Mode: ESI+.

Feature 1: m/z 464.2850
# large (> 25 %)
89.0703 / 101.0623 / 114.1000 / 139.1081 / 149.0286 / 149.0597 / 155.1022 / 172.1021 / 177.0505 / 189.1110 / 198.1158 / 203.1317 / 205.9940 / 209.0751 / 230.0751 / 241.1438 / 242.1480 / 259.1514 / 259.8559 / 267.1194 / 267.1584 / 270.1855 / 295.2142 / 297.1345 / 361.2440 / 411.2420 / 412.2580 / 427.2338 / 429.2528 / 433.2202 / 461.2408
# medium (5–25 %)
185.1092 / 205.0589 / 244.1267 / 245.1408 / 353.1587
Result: Tentative composition C22H42NO9+. This spectrum alone may not be enough to confirm it. Much of the strong signal is not assigned to this ion. Retention time: 284 s.

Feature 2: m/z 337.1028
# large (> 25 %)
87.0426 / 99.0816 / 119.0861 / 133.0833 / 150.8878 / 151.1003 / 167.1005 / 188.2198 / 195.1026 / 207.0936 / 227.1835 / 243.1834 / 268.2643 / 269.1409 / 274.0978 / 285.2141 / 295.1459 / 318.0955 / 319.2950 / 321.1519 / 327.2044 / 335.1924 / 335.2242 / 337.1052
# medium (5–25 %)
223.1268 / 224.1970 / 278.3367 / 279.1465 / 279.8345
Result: Tentative composition C18H18NaO5+. Another ion of the same compound would help confirm this. Much of the strong signal is not assigned to this ion. Retention time: 281 s.

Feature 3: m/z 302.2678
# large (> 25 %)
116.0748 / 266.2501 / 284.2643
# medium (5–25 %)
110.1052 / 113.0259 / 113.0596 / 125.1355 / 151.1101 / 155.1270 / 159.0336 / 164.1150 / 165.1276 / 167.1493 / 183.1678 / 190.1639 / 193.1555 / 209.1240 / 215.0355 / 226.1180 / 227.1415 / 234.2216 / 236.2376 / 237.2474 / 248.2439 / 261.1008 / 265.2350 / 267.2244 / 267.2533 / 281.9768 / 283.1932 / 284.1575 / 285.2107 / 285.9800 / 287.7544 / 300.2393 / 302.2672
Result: The ion is C17H36NO3+. This scan alone may not settle the call. Much of the strong signal is not assigned to this ion. Retention time: 283 s.

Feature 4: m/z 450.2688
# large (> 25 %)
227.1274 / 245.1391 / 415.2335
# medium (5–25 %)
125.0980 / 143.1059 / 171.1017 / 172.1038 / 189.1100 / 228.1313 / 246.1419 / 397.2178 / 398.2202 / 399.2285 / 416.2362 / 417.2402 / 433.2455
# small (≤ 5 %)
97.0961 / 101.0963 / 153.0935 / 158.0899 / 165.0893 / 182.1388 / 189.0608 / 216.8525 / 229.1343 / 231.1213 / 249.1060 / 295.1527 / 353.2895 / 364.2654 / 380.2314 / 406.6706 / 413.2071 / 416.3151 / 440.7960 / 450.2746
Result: Tentative composition C21H40NO9+. Retention time: 268 s.
Fragment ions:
- 143.1059 = C8H15O2+
- 171.1017 = C9H15O3+
- 227.1274 = C12H19O4+
- 245.1391 = C12H21O5+
- 398.2202 = C20H32NO7+
- 415.2335 = C21H35O8+
- 433.2455 = C21H37O9+
- 450.2746 = precursor

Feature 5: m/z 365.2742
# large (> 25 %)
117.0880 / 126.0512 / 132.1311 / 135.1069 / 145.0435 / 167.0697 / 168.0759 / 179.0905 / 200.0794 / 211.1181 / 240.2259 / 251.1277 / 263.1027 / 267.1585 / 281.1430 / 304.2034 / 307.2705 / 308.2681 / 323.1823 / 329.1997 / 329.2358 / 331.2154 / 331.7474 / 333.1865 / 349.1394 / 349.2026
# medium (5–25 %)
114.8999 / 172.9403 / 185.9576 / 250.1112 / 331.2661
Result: Tentative composition C19H38N2NaO3+. This scan alone may not settle the call. Retention time: 286 s.

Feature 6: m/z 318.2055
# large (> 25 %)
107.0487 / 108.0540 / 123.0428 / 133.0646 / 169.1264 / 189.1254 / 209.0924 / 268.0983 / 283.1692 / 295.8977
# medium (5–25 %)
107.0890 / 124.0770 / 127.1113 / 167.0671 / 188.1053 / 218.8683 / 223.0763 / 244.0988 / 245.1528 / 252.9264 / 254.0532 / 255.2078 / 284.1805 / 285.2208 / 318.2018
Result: Tentative composition C19H28NO3+. Retention time: 268 s.

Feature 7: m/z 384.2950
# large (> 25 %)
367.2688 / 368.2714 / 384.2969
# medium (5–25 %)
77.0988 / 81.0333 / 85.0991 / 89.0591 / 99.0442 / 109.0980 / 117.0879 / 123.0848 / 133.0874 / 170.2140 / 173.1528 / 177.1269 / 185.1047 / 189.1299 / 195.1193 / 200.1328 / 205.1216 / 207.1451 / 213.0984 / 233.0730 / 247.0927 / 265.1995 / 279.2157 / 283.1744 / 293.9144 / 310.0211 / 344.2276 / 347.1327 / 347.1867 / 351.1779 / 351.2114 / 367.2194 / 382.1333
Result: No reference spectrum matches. No confident formula. Losses from the precursor: NH3 to 367.2688. Low-mass fragments fit 89.0591 C4H9O2+. Retention time: 272 s.

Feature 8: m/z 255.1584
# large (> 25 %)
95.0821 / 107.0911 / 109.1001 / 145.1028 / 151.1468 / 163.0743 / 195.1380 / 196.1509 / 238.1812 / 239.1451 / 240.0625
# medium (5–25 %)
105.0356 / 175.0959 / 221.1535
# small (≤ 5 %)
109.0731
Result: Tentative composition C14H23O4+. This scan alone may not settle the call. Much of the strong signal is not assigned to this ion. Retention time: 279 s.

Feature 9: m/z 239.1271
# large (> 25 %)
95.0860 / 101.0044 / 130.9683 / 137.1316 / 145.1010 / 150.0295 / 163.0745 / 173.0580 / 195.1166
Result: Tentative composition C13H19O4+. This scan alone may not settle the call. Estimated probability 0.79. Retention time: 288 s.
Fragment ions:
- 95.0860 = C7H11+
- 137.1316 = C10H17+
- 145.1010 = C11H13+
- 163.0745 = C10H11O2+
- 173.0580 = C11H9O2+

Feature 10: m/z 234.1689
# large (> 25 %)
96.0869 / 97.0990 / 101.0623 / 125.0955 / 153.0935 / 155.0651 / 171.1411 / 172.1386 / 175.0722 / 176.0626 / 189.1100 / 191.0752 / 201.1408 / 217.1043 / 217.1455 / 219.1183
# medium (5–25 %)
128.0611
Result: Tentative composition C11H24NO4+. Much of the strong signal is not assigned to this ion. Retention time: 268 s.

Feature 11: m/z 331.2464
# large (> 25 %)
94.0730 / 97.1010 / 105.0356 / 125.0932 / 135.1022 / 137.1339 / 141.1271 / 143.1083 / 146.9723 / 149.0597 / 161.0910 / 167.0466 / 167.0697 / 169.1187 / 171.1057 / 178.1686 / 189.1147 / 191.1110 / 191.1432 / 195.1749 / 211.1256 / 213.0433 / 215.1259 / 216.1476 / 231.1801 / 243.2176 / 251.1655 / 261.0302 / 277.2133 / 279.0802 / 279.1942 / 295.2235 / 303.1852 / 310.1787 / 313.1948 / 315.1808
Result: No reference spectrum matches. Tentative formulas, best first: C18H35O5+ 0.11. Losses from the precursor: 2 H2O to 295.2235, 3 H2O to 277.2133. Low-mass fragments fit 97.1010 C7H13+. Retention time: 291 s.

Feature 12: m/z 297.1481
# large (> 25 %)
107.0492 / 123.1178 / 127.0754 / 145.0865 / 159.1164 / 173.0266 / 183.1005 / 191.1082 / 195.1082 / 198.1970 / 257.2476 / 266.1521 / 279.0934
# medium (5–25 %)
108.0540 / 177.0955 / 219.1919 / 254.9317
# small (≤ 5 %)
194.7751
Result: The ion is C19H21O3+. This scan alone may not settle the call. Retention time: 273 s.

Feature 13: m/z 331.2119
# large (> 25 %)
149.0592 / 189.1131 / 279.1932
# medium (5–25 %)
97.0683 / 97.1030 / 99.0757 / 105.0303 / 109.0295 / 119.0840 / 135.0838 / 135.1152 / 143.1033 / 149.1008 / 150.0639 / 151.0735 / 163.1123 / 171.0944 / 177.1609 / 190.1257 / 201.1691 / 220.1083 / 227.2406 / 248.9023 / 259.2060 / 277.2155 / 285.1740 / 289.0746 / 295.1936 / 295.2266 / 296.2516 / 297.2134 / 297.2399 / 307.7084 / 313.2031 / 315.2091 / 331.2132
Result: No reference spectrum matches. Tentative formulas, best first: C18H27N4O2+ 0.13. Retention time: 292 s.

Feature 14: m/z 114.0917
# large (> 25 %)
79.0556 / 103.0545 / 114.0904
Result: The ion is C6H12NO+. This scan alone may not settle the call. Estimated probability 0.95. Retention time: 270 s.
Fragment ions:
- 79.0556 = C6H7+
- 114.0904 = precursor

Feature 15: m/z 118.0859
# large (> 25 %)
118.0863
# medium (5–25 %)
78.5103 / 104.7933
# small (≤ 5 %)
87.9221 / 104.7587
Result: Tentative composition C5H12NO2+. This scan alone may not settle the call. Retention time: 279 s.

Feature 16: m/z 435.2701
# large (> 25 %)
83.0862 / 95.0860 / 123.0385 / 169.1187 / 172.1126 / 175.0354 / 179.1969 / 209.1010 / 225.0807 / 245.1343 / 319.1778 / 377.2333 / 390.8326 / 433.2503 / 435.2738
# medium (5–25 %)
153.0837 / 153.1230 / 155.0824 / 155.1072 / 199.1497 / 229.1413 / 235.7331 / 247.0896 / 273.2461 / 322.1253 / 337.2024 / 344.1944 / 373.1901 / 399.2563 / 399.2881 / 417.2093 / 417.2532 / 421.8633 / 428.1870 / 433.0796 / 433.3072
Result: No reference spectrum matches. No confident formula. Low-mass fragments fit 172.1126 C12H14N+, 95.0860 C7H11+, 83.0862 C6H11+. Retention time: 283 s.

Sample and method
Source: Homo sapiens
MS platform: maXis
Material: skin swab, Foot
Time: week 8
Treatment: personal products resumed
Clinical group: healthy
Method: C18 positive ESI, maXis Q-TOF
Data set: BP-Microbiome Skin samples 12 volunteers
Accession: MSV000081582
